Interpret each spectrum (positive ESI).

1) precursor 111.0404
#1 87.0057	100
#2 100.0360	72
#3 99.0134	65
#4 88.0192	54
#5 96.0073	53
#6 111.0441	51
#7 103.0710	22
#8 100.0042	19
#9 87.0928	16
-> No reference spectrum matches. No confident formula. It comes off at 69 s.

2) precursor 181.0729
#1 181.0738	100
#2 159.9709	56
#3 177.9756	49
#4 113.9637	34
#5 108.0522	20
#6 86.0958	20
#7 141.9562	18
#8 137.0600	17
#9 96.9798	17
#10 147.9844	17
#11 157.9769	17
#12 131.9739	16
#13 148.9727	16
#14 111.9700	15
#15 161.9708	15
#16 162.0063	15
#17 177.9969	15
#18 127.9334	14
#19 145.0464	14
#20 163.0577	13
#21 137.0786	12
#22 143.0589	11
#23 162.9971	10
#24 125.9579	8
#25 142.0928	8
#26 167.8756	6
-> Reads as inorganic or metal-containing ion. This scan alone may not settle the call. Confidence 0.76. It comes off at 70 s.

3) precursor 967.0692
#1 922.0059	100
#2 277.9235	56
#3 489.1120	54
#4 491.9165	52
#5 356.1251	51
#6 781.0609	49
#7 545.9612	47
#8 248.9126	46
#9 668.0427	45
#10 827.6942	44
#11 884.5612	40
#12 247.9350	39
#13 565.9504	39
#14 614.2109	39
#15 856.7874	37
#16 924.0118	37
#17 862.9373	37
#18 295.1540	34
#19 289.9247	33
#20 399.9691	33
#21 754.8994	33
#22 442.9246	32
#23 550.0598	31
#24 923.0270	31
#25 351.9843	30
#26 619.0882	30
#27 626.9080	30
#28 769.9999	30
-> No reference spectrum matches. No confident formula. Mass differences fit C2H7N to 922.0059. It comes off at 71 s.

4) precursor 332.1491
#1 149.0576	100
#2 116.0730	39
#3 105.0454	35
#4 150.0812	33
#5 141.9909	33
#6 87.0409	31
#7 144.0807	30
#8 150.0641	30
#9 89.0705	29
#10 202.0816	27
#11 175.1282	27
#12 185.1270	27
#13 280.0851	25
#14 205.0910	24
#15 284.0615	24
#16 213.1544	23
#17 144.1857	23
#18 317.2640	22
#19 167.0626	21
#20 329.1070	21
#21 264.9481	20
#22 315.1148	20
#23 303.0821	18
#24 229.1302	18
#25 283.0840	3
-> Tentative composition C18H22NO5+. This scan alone may not settle the call. Much of the strong signal is not assigned to this ion. It comes off at 73 s.

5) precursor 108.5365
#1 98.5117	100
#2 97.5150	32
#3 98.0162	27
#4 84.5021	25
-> Reads as inorganic or metal-containing ion. This scan alone may not settle the call. Confidence 0.72. It comes off at 80 s.

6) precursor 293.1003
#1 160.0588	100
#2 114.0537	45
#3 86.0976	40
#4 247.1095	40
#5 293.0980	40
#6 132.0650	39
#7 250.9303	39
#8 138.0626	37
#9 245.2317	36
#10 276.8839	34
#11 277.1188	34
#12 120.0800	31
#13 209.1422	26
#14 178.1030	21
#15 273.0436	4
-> Tentatively EDTA, O=C(O)CN(CCN(CC(=O)O)CC(=O)O)CC(=O)O or a related isomer (C10H16N2O8, [M+H]+). Class: Carboxylic acids and derivatives. Confidence 0.61. It comes off at 82 s.
Candidates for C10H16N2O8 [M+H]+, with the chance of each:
- 0.44 EDTA, O=C(O)CN(CCN(CC(=O)O)CC(=O)O)CC(=O)O
- 0.56 not listed
Assigned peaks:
- 86.0976 = C5H12N+
- 114.0537 = C5H8NO2+
- 120.0800 = C8H10N+
- 132.0650 = C5H10NO3+
- 160.0588 = C6H10NO4+
- 293.0980 = C10H17N2O8+ precursor

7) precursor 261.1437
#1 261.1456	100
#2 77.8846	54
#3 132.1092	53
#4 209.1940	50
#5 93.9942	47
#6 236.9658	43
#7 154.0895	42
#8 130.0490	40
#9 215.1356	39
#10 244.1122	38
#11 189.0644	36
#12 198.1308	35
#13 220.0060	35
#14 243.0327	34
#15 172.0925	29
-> Composition C11H21N2O5+; not identified further. This scan alone may not settle the call. Much of the strong signal is not assigned to this ion. It comes off at 84 s.

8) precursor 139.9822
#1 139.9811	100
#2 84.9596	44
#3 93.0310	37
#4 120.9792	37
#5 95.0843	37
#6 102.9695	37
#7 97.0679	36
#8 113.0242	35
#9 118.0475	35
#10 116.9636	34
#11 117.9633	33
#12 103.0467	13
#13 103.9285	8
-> Reads as inorganic or metal-containing ion. This scan alone may not settle the call. Confidence 0.77. It comes off at 86 s.

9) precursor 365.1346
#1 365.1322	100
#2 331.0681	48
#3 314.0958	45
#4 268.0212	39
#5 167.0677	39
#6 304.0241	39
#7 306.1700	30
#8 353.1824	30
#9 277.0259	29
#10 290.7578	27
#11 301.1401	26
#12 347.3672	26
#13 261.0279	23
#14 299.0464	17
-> Tentative composition C20H22NaO5+. This ion alone may not settle the call. Much of the strong signal is not assigned to this ion. It comes off at 88 s.

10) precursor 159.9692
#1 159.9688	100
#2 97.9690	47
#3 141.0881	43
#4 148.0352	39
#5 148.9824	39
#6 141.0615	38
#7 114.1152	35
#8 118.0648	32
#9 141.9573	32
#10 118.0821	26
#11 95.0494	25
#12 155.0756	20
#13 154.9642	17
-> Tentative composition C4H2NO4S+. This scan alone may not settle the call. Much of the strong signal is not assigned to this ion. It comes off at 94 s.

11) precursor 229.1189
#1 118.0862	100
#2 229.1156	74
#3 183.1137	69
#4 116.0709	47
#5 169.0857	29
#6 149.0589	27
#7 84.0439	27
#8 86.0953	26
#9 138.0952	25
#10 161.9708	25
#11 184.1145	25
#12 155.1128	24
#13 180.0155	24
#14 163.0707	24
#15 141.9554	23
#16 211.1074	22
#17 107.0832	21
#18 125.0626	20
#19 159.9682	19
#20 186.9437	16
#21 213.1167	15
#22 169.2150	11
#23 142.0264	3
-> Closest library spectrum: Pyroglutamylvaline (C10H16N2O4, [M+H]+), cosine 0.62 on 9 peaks; too weak to name it. Candidate ion formulas, none certain: C10H17N2O4+ (52% of fragment height). Top candidate: [M+H]+ of C10H16N2O4. Assuming C10H17N2O4+: peaks explained: 211.1074 C10H15N2O3+, 183.1137 C9H15N2O2+, 169.0857 C9H13O3+, 163.0707 C5H11N2O4+, 149.0589 C9H9O2+, 118.0862 C5H12NO2+, 116.0709 C5H10NO2+, 86.0953 C5H12N+, 84.0439 C4H6NO+. Mass differences fit H2O to 211.1074, CH2O2 to 183.1137. It comes off at 94 s.

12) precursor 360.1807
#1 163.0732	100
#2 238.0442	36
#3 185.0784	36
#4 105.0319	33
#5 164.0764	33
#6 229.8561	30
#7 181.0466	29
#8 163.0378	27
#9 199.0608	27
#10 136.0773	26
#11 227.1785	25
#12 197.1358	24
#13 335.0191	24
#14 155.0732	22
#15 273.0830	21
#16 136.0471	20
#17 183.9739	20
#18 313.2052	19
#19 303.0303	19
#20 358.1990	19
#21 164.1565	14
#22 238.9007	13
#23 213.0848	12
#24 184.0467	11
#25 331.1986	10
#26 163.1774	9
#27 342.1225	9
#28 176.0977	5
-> Tentative composition C20H26NO5+. Much of the strong signal is not assigned to this ion. It comes off at 97 s.

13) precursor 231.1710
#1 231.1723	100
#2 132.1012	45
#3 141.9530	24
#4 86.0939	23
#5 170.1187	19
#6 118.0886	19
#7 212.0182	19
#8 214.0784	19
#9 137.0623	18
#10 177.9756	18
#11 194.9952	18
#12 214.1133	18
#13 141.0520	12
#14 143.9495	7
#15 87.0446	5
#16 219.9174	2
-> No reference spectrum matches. No confident formula. Fragments with one fitting formula: 170.1187 C9H16NO2+, 87.0446 C4H7O2+. It comes off at 105 s.

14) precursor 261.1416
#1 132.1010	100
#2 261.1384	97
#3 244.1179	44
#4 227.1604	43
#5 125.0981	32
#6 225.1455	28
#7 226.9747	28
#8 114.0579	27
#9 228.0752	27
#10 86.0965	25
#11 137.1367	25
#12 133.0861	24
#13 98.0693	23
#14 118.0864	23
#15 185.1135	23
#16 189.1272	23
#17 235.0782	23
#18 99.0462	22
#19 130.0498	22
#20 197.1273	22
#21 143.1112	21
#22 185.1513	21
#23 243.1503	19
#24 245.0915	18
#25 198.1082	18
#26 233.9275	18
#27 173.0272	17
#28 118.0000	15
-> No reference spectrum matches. No confident formula. Fragments with one fitting formula: 118.0864 C5H12NO2+, 86.0965 C5H12N+. Often a marker: 86.0965 (leucine or isoleucine immonium); isomers are possible. It comes off at 110 s.

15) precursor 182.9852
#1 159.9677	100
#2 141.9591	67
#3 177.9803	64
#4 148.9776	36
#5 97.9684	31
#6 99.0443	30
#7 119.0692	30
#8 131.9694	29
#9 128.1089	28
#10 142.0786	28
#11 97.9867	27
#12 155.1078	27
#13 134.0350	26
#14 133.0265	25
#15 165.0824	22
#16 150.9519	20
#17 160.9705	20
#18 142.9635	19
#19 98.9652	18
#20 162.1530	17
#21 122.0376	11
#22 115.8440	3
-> Reads as inorganic or metal-containing ion. This scan alone may not settle the call. Confidence 0.78. It comes off at 112 s.

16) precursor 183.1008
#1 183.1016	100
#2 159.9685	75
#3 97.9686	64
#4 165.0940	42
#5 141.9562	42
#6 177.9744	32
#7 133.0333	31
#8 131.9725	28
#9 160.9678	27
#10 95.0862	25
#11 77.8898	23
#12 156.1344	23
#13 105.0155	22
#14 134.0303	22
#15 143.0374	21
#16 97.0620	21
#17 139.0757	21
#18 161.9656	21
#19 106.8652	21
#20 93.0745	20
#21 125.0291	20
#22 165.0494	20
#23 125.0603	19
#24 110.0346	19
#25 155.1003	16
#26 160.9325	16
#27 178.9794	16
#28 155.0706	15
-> Tentative composition C10H15O3+. This scan alone may not settle the call. Much of the strong signal is not assigned to this ion. It comes off at 114 s.

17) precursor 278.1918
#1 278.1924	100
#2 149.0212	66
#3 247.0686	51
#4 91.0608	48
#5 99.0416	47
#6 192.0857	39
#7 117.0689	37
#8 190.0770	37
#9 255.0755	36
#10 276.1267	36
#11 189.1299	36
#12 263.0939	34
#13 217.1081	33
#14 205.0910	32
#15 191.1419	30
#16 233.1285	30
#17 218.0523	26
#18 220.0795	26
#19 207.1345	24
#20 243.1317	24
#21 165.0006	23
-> Tentative composition C20H24N+. This scan alone may not settle the call. Much of the strong signal is not assigned to this ion. It comes off at 116 s.

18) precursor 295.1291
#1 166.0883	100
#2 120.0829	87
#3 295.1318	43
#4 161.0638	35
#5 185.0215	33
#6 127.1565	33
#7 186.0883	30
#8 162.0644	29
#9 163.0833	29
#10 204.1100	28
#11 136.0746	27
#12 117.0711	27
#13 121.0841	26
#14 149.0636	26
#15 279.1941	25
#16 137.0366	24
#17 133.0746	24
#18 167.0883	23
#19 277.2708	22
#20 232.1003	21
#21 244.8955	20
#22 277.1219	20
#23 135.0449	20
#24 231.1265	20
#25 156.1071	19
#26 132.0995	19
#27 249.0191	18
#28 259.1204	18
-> Tentative composition C14H19N2O5+. Much of the strong signal is not assigned to this ion. It comes off at 122 s.

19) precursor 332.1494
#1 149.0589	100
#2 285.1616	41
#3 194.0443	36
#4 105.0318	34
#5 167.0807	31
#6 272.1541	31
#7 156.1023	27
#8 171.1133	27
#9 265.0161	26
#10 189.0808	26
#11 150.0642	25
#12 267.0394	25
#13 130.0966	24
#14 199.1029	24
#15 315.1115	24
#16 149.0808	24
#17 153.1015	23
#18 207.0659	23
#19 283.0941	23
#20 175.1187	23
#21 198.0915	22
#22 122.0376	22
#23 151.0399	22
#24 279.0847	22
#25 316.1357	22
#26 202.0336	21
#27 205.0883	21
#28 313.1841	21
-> Tentative composition C18H22NO5+. Much of the strong signal is not assigned to this ion. It comes off at 124 s.

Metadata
Source: Homo sapiens
Acquired on: maXis
Sample: treatment: personal products resumed; material: skin swab, Face; method: C18 positive ESI, maXis Q-TOF; clinical group: healthy; time: week 8
Title: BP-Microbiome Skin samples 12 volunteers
